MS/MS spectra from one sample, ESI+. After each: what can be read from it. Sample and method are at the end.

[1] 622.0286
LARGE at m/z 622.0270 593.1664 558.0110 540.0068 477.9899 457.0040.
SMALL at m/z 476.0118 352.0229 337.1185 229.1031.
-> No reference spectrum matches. No formula scored well. Losses from the precursor: CH2O2 + H2O to 558.0110. It comes off at 68 s.

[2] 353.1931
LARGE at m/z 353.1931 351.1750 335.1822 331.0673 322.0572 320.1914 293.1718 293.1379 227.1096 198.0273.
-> Best ion formula, uncertain: C17H30NaO6+. Much of the strong signal is not assigned to this ion. It comes off at 195 s.

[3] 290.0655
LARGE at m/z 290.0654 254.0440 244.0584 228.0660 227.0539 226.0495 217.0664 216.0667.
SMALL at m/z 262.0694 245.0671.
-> Composition C14H12NO6+; not identified further. This scan alone may not settle the call. It comes off at 205 s.
Peak formulas, by exact mass: 226.0495 C13H8NO3+ (loss of CH2O2 + H2O) | 228.0660 C13H10NO3+ (loss of CH2O3) | 245.0671 C13H11NO4+• | 254.0440 C14H8NO4+ (loss of 2 H2O) | 290.0654 C14H12NO6+ precursor
Chance of each structure for C14H11NO6 [M+H]+: Dianthramine, O=C(O)c1ccc(O)cc1Nc1cc(O)ccc1C(=O)O, p=24% | Incarxanthone D, O=C1NC2Cc3oc4cccc(O)c4c(=O)c3C1(O)C2O, p=12% | none of these, p=64%

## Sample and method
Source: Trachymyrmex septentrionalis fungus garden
Instrument: maXis
Material: fungus garden
Extract: dichloromethane/methanol
Method: C18 reversed phase, ESI, maXis Q-TOF
Study: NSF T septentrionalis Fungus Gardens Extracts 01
